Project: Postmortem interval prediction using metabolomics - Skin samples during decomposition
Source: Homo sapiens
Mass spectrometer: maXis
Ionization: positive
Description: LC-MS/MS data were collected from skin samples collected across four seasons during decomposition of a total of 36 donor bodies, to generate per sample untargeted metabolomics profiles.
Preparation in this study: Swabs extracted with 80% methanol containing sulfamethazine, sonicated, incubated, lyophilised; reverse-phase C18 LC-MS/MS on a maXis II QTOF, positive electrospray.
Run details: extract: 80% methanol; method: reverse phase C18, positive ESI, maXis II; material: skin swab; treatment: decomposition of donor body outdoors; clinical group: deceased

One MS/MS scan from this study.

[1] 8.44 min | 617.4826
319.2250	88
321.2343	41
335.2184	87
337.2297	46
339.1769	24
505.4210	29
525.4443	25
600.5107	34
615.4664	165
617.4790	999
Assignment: Ion formula probably C38H65O6+. A better scan would help confirm this.
